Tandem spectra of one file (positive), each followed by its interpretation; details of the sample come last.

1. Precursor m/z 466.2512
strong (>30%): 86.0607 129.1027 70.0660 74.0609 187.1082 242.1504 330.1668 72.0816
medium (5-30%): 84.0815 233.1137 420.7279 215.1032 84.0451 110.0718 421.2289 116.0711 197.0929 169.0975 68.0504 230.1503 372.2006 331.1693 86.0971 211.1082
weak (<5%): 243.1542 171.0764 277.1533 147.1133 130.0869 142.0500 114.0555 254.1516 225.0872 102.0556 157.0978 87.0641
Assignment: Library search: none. Tentative formulas, best first: C18H36N5O9+ (92% of fragment height). By mass alone: 116.0711 C5H10NO2+, 110.0718 C5H8N3+, 86.0971 C5H12N+, 86.0607 C4H8NO+, 84.0815 C5H10N+, 84.0451 C4H6NO+, 74.0609 C3H8NO+, 72.0816 C4H10N+, 70.0660 C4H8N+, 68.0504 C4H6N+. Possible markers: 110.0718 (histidine immonium), 84.0815 (lysine or pipecolate immonium), 84.0451 (glutamate or glutamine fragment). Retention 393 s.

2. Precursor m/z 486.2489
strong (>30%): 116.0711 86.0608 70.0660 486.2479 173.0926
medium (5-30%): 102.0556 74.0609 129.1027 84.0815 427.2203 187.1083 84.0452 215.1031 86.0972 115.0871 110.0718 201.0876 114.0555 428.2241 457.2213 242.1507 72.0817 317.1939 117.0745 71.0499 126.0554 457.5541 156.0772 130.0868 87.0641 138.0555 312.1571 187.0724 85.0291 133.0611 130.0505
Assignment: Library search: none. Formula: undetermined. By mass alone: 173.0926 C7H13N2O3+, 156.0772 C6H10N3O2+, 130.0868 C6H12NO2+, 130.0505 C5H8NO3+, 116.0711 C5H10NO2+, 115.0871 C5H11N2O+, 114.0555 C5H8NO2+, 110.0718 C5H8N3+, 102.0556 C4H8NO2+, 86.0972 C5H12N+, 86.0608 C4H8NO+, 85.0291 C4H5O2+, 84.0815 C5H10N+, 84.0452 C4H6NO+, 74.0609 C3H8NO+, 72.0817 C4H10N+, 71.0499 C4H7O+, 70.0660 C4H8N+. Possible markers: 110.0718 (histidine immonium), 86.0972 (leucine or isoleucine immonium), 84.0815 (lysine or pipecolate immonium). Retention 411 s.

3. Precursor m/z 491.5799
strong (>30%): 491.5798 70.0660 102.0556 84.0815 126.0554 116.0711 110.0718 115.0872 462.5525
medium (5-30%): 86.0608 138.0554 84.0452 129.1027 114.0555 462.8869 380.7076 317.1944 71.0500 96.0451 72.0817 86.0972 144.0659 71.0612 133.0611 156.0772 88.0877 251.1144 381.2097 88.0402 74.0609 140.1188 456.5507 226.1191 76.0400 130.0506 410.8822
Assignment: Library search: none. Formula: undetermined. By mass alone: 156.0772 C6H10N3O2+, 144.0659 C6H10NO3+, 140.1188 C7H14N3+, 130.0506 C5H8NO3+, 116.0711 C5H10NO2+, 115.0872 C5H11N2O+, 114.0555 C5H8NO2+, 110.0718 C5H8N3+, 102.0556 C4H8NO2+, 96.0451 C5H6NO+, 88.0877 C3H10N3+, 88.0402 C3H6NO2+, 86.0972 C5H12N+, 86.0608 C4H8NO+, 84.0815 C5H10N+, 84.0452 C4H6NO+, 76.0400 C2H6NO2+, 74.0609 C3H8NO+, 72.0817 C4H10N+, 71.0612 C3H7N2+, 71.0500 C4H7O+, 70.0660 C4H8N+. Possible markers: 110.0718 (histidine immonium), 86.0972 (leucine or isoleucine immonium), 84.0815 (lysine or pipecolate immonium). Retention 403 s.

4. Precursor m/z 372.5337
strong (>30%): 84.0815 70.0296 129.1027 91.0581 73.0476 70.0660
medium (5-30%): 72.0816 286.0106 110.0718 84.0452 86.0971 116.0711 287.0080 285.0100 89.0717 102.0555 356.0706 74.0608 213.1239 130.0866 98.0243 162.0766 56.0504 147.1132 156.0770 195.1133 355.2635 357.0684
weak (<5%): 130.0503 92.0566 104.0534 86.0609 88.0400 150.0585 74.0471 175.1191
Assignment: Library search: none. Formula: undetermined. By mass alone: 156.0770 C6H10N3O2+, 147.1132 C6H15N2O2+, 116.0711 C5H10NO2+, 110.0718 C5H8N3+, 102.0555 C4H8NO2+, 98.0243 C4H4NO2+, 89.0717 C3H9N2O+, 86.0971 C5H12N+, 84.0815 C5H10N+, 84.0452 C4H6NO+, 74.0608 C3H8NO+, 72.0816 C4H10N+, 70.0660 C4H8N+, 70.0296 C3H4NO+, 56.0504 C3H6N+. Possible markers: 110.0718 (histidine immonium), 86.0971 (leucine or isoleucine immonium), 84.0815 (lysine or pipecolate immonium). Retention 386 s.

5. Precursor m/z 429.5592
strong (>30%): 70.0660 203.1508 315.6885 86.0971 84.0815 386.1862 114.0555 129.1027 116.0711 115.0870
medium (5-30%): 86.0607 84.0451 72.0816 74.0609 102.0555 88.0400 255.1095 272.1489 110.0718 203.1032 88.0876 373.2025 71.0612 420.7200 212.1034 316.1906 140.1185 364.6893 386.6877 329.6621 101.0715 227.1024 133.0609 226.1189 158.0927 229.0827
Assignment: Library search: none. Formula: undetermined. By mass alone: 158.0927 C6H12N3O2+, 140.1185 C7H14N3+, 116.0711 C5H10NO2+, 115.0870 C5H11N2O+, 114.0555 C5H8NO2+, 110.0718 C5H8N3+, 102.0555 C4H8NO2+, 101.0715 C4H9N2O+, 88.0876 C3H10N3+, 88.0400 C3H6NO2+, 86.0971 C5H12N+, 86.0607 C4H8NO+, 84.0815 C5H10N+, 84.0451 C4H6NO+, 74.0609 C3H8NO+, 72.0816 C4H10N+, 71.0612 C3H7N2+, 70.0660 C4H8N+. Possible markers: 86.0971 (leucine or isoleucine immonium), 84.0815 (lysine or pipecolate immonium), 84.0451 (glutamate or glutamine fragment). Retention 409 s.

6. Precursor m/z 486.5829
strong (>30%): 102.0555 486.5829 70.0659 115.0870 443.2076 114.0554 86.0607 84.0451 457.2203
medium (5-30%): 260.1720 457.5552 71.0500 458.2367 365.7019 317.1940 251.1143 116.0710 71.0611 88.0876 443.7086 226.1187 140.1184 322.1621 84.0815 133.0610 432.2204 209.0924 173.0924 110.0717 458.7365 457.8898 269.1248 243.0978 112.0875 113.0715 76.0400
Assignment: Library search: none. Formula: undetermined. By mass alone: 173.0924 C7H13N2O3+, 140.1184 C7H14N3+, 116.0710 C5H10NO2+, 115.0870 C5H11N2O+, 114.0554 C5H8NO2+, 113.0715 C5H9N2O+, 112.0875 C5H10N3+, 110.0717 C5H8N3+, 102.0555 C4H8NO2+, 88.0876 C3H10N3+, 86.0607 C4H8NO+, 84.0815 C5H10N+, 84.0451 C4H6NO+, 76.0400 C2H6NO2+, 71.0611 C3H7N2+, 71.0500 C4H7O+, 70.0659 C4H8N+. Possible markers: 84.0451 (glutamate or glutamine fragment), 70.0659 (proline immonium). Retention 402 s.

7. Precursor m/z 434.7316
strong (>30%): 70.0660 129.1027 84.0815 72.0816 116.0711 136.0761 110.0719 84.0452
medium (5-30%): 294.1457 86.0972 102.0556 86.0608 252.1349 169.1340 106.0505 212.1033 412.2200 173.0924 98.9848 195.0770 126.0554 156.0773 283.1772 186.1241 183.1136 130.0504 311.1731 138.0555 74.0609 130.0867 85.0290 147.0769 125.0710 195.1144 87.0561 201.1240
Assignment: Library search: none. Formula: undetermined. By mass alone: 173.0924 C7H13N2O3+, 156.0773 C6H10N3O2+, 147.0769 C5H11N2O3+, 138.0555 C7H8NO2+, 130.0504 C5H8NO3+, 116.0711 C5H10NO2+, 110.0719 C5H8N3+, 106.0505 C3H8NO3+, 102.0556 C4H8NO2+, 87.0561 C3H7N2O+, 86.0972 C5H12N+, 86.0608 C4H8NO+, 85.0290 C4H5O2+, 84.0815 C5H10N+, 84.0452 C4H6NO+, 74.0609 C3H8NO+, 72.0816 C4H10N+, 70.0660 C4H8N+. Possible markers: 110.0719 (histidine immonium), 86.0972 (leucine or isoleucine immonium), 84.0815 (lysine or pipecolate immonium). Retention 400 s.

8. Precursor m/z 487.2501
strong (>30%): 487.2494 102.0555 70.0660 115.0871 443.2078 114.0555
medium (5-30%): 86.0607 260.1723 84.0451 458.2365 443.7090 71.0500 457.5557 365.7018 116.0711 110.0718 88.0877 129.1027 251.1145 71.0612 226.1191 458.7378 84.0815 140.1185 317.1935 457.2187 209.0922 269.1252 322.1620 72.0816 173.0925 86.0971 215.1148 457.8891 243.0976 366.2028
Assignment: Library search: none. Formula: undetermined. By mass alone: 173.0925 C7H13N2O3+, 140.1185 C7H14N3+, 116.0711 C5H10NO2+, 115.0871 C5H11N2O+, 114.0555 C5H8NO2+, 110.0718 C5H8N3+, 102.0555 C4H8NO2+, 88.0877 C3H10N3+, 86.0971 C5H12N+, 86.0607 C4H8NO+, 84.0815 C5H10N+, 84.0451 C4H6NO+, 72.0816 C4H10N+, 71.0612 C3H7N2+, 71.0500 C4H7O+, 70.0660 C4H8N+. Possible markers: 110.0718 (histidine immonium), 84.0451 (glutamate or glutamine fragment), 70.0660 (proline immonium). Retention 402 s.

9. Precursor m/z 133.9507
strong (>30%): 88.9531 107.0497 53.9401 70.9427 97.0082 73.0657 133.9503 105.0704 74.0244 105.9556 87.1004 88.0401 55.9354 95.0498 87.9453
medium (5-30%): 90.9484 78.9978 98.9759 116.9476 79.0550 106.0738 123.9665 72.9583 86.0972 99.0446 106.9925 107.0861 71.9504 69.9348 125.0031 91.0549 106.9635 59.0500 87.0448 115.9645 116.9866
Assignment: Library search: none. Formula: undetermined. Losses from the precursor: CO to 105.9556, CH2O2 to 87.9453, CH2O2 + H2O to 69.9348. Retention 394 s.

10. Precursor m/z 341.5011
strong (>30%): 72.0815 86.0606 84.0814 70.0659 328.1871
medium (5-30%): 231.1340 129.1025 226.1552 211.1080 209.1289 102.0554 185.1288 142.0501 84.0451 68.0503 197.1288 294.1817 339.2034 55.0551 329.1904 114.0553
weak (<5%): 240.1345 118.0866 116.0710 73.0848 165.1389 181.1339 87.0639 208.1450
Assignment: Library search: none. Formula: undetermined. By mass alone: 114.0553 C5H8NO2+, 102.0554 C4H8NO2+, 86.0606 C4H8NO+, 84.0814 C5H10N+, 84.0451 C4H6NO+, 72.0815 C4H10N+, 70.0659 C4H8N+, 68.0503 C4H6N+, 55.0551 C4H7+. Possible markers: 84.0814 (lysine or pipecolate immonium), 70.0659 (proline immonium). Retention 409 s.

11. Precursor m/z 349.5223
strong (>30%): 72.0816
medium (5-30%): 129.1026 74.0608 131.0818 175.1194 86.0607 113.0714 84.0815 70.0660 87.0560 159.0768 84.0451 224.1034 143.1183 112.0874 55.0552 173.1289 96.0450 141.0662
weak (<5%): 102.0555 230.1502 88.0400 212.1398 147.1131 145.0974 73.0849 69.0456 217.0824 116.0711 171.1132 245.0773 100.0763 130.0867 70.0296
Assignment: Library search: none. Formula: undetermined. By mass alone: 141.0662 C6H9N2O2+, 131.0818 C5H11N2O2+, 113.0714 C5H9N2O+, 112.0874 C5H10N3+, 96.0450 C5H6NO+, 87.0560 C3H7N2O+, 86.0607 C4H8NO+, 84.0815 C5H10N+, 84.0451 C4H6NO+, 74.0608 C3H8NO+, 72.0816 C4H10N+, 70.0660 C4H8N+, 55.0552 C4H7+. Retention 394 s.

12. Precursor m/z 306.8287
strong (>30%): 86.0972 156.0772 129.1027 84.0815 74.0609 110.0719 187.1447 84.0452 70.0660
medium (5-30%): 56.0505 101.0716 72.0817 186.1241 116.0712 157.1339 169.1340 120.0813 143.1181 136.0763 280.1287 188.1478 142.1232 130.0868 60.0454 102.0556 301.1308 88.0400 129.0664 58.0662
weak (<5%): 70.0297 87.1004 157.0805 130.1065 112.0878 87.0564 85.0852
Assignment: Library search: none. Formula: undetermined. By mass alone: 102.0556 C4H8NO2+, 101.0716 C4H9N2O+, 88.0400 C3H6NO2+, 86.0972 C5H12N+, 84.0815 C5H10N+, 84.0452 C4H6NO+, 74.0609 C3H8NO+, 72.0817 C4H10N+, 70.0660 C4H8N+, 60.0454 C2H6NO+, 58.0662 C3H8N+, 56.0505 C3H6N+. Possible markers: 86.0972 (leucine or isoleucine immonium), 84.0815 (lysine or pipecolate immonium), 84.0452 (glutamate or glutamine fragment). Retention 401 s.

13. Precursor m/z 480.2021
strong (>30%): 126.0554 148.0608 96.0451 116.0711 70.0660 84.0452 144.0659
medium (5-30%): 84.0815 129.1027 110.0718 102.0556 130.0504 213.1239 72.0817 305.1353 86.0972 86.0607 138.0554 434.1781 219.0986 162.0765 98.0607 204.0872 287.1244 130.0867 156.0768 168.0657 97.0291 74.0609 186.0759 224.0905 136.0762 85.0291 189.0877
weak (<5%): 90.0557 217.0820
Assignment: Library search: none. Tentative formulas, best first: C19H34N3O9S+ (97% of fragment height). By mass alone: 156.0768 C6H10N3O2+, 144.0659 C6H10NO3+, 130.0504 C5H8NO3+, 116.0711 C5H10NO2+, 110.0718 C5H8N3+, 102.0556 C4H8NO2+, 98.0607 C5H8NO+, 97.0291 C5H5O2+, 96.0451 C5H6NO+, 86.0972 C5H12N+, 86.0607 C4H8NO+, 85.0291 C4H5O2+, 84.0815 C5H10N+, 84.0452 C4H6NO+, 74.0609 C3H8NO+, 72.0817 C4H10N+, 70.0660 C4H8N+. Possible markers: 110.0718 (histidine immonium), 86.0972 (leucine or isoleucine immonium), 84.0815 (lysine or pipecolate immonium). Retention 408 s.

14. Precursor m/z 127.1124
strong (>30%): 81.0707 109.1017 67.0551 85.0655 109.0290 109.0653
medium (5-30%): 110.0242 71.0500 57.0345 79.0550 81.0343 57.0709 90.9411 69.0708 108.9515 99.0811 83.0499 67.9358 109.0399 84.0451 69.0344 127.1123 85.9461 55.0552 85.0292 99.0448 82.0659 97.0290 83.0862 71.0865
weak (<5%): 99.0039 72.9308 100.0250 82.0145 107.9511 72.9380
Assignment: Ion C8H15O+, likely [M+H]+ of C8H14O; structure open. Retention 392 s.
Peak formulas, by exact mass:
  m/z 55.0552 C4H7+
  m/z 57.0345 C3H5O+
  m/z 57.0709 C4H9+
  m/z 67.0551 C5H7+
  m/z 69.0344 C4H5O+
  m/z 69.0708 C5H9+
  m/z 71.0500 C4H7O+
  m/z 71.0865 C5H11+
  m/z 79.0550 C6H7+
  m/z 81.0707 C6H9+
  m/z 83.0499 C5H7O+
  m/z 83.0862 C6H11+
  m/z 85.0655 C5H9O+
  m/z 99.0811 C6H11O+
  m/z 109.1017 C8H13+
  m/z 127.1123 precursor

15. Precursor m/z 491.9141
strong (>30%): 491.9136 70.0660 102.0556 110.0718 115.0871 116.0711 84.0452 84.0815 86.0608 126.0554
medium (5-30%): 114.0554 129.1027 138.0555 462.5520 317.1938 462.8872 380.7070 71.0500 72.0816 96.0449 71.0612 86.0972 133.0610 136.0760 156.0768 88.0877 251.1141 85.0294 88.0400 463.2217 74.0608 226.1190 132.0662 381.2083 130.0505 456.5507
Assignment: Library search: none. Formula: undetermined. By mass alone: 156.0768 C6H10N3O2+, 132.0662 C5H10NO3+, 130.0505 C5H8NO3+, 116.0711 C5H10NO2+, 115.0871 C5H11N2O+, 114.0554 C5H8NO2+, 110.0718 C5H8N3+, 102.0556 C4H8NO2+, 96.0449 C5H6NO+, 88.0877 C3H10N3+, 88.0400 C3H6NO2+, 86.0972 C5H12N+, 86.0608 C4H8NO+, 85.0294 C4H5O2+, 84.0815 C5H10N+, 84.0452 C4H6NO+, 74.0608 C3H8NO+, 72.0816 C4H10N+, 71.0612 C3H7N2+, 71.0500 C4H7O+, 70.0660 C4H8N+. Possible markers: 110.0718 (histidine immonium), 86.0972 (leucine or isoleucine immonium), 84.0815 (lysine or pipecolate immonium). Retention 405 s.

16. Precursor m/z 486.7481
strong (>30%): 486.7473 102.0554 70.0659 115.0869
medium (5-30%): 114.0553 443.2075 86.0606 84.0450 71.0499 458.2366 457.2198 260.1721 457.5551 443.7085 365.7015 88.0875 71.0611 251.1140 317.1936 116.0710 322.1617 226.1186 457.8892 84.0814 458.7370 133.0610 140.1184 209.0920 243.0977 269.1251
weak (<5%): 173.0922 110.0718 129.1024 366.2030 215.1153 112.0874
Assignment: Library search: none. Formula: undetermined. By mass alone: 173.0922 C7H13N2O3+, 140.1184 C7H14N3+, 116.0710 C5H10NO2+, 115.0869 C5H11N2O+, 114.0553 C5H8NO2+, 112.0874 C5H10N3+, 110.0718 C5H8N3+, 102.0554 C4H8NO2+, 88.0875 C3H10N3+, 86.0606 C4H8NO+, 84.0814 C5H10N+, 84.0450 C4H6NO+, 71.0611 C3H7N2+, 71.0499 C4H7O+, 70.0659 C4H8N+. Possible markers: 84.0450 (glutamate or glutamine fragment), 70.0659 (proline immonium). Retention 402 s.

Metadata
Organism: Mus musculus
Acquired on: Q-Exactive
Study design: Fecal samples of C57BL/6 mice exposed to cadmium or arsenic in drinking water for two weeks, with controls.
Material: feces
Strain: C57BL/6
Time: 2 weeks exposure
Medium: drinking water
Method: nanoLC Q-Exactive positive DDA
Study: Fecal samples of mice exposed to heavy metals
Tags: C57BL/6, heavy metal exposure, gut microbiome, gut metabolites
